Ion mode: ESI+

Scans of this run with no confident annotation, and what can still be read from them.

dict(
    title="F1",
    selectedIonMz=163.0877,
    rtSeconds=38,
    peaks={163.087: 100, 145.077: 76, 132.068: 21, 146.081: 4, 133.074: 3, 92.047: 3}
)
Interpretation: [M+H]+ of C9H10N2O; best candidate, uncertain: 2-(1H-benzimidazol-2-yl)ethanol, OCCc1nc2ccccc2[nH]1.
Peaks:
- 163.087 precursor
- 145.077 C9H9N2+
- 133.074 C8H9N2+
Possible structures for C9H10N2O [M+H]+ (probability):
- 2-(1H-benzimidazol-2-yl)ethanol, OCCc1nc2ccccc2[nH]1: 66%
- 2-(1H-pyrrolo[3,2-b]pyridin-2-yl)ethanol, OCCc1cc2ncccc2[nH]1: 3%
- other: 31%

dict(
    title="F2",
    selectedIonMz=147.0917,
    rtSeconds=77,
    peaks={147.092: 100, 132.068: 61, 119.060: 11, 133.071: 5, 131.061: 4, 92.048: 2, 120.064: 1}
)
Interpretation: [M+H]+ of C9H10N2; best candidate, uncertain: 2-Ethylbenzimidazole, CCc1nc2ccccc2[nH]1.
Peaks:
- 147.092 precursor
- 131.061 C8H7N2+
- 119.060 C7H7N2+
Possible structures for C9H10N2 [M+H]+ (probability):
- 2-Ethylbenzimidazole, CCc1nc2ccccc2[nH]1: 64%
- other: 36%

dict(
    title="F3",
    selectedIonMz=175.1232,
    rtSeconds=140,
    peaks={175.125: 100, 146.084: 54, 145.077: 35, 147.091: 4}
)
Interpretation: C11H15N2+; most likely C11H14N2 as [M+H]+. No structure assigned.
Peaks:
- 175.125 precursor
- 147.091 C9H11N2+
- 145.077 C9H9N2+
Possible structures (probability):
- 6-methyl-2-propyl-1H-benzimidazole, CCCc1nc2ccc(C)cc2[nH]1 as [M+H]+: 17%
- 1-ethyl-2,3-dimethylbenzimidazol-3-ium, CCn1c(C)[n+](C)c2ccccc21 as [M]+: 3%
- other: 80%

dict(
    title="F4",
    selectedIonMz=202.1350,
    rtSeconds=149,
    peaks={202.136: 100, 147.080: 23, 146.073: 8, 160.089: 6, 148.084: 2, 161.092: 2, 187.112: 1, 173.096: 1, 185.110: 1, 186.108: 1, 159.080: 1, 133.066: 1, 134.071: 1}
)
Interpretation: Formula candidates: C12H16N3+ 0.82. If right, neutral C12H15N3, [M+H]+. Losses from the precursor: C4H8 to 146.073.

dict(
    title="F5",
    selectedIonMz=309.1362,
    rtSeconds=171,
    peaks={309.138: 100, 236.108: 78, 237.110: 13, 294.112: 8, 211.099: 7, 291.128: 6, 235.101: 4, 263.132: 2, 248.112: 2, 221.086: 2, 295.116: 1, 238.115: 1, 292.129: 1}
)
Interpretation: Likely nickel adduct ion: NiC16H27O2+.

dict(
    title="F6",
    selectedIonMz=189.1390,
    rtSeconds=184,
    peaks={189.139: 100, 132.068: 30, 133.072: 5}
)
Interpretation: C12H17N2+; most likely C12H16N2 as [M+H]+. No structure assigned. A better scan would help confirm this.
Possible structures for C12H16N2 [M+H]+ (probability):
- 2-pentyl-1H-benzimidazole, CCCCCc1nc2ccccc2[nH]1: 27%
- 2-(3-methylbutyl)-1H-benzimidazole, CC(C)CCc1nc2ccccc2[nH]1: 5%
- other: 68%

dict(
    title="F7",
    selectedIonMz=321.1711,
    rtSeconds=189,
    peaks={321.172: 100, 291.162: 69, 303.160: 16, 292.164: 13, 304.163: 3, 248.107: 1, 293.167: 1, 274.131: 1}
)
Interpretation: Likely metal adduct ion.

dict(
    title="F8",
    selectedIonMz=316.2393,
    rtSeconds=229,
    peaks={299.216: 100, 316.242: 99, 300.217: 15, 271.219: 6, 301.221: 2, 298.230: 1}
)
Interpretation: Ion formula C19H30N3O+; adduct and structure open. A better scan would help confirm this.

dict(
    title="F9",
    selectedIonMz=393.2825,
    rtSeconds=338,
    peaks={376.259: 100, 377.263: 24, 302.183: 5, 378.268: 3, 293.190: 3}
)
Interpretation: Unassigned.

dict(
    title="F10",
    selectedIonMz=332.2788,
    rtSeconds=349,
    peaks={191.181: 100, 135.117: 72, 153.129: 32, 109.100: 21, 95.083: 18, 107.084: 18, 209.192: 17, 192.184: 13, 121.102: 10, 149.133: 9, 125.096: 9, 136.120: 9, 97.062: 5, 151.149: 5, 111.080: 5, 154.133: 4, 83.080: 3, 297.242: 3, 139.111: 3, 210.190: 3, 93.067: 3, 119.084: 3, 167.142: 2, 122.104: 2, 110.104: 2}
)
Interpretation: C18H38NO4+; most likely C18H34O4 as [M+NH4]+. No structure assigned.
Peaks:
- 153.129 C10H17O+
- 151.149 C11H19+
- 149.133 C11H17+
- 135.117 C10H15+
- 125.096 C8H13O+
- 121.102 C9H13+
- 111.080 C7H11O+
- 109.100 C8H13+
- 107.084 C8H11+
Possible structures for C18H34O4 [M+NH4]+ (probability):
- CC(C)CC(C)(C#CC(C)(CC(C)C)OCCO)OCCO: 49%
- 2-(2-hydroxyethoxy)ethyl (Z)-tetradec-9-enoate, CCCCC=CCCCCCCCC(=O)OCCOCCO: 4%
- other: 47%

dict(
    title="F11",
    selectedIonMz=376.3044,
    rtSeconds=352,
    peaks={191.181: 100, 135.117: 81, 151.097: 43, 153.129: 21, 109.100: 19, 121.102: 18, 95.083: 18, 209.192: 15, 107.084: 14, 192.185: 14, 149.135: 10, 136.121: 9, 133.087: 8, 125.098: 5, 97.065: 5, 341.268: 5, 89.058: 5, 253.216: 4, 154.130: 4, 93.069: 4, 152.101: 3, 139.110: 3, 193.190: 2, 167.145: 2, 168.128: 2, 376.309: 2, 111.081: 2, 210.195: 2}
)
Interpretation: Tentative composition C20H42NO5+.
Peaks:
- 376.309 precursor
- 341.268 C20H37O4+
- 191.181 C14H23+
- 151.097 C6H15O4+
- 135.117 C10H15+
- 125.098 C8H13O+
- 121.102 C9H13+
- 109.100 C8H13+
- 107.084 C8H11+
- 97.065 C6H9O+

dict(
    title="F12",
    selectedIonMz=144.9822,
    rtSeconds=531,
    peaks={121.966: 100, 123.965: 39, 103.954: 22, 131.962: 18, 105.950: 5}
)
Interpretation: Likely inorganic or metal-containing ion.

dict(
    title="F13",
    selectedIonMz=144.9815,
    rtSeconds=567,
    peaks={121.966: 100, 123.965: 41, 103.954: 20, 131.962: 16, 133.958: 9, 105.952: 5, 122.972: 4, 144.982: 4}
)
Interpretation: Likely inorganic or metal-containing ion. A better scan would help confirm this.

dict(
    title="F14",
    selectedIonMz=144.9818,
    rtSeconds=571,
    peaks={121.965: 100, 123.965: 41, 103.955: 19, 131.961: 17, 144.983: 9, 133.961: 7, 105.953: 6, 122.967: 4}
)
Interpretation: Likely inorganic or metal-containing ion.

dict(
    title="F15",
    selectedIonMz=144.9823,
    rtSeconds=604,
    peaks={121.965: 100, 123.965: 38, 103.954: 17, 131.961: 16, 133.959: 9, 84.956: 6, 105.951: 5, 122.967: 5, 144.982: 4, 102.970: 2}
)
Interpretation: Likely inorganic or metal-containing ion.

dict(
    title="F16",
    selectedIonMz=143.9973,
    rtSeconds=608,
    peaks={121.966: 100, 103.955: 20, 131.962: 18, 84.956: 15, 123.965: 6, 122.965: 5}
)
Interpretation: Likely inorganic or metal-containing ion.
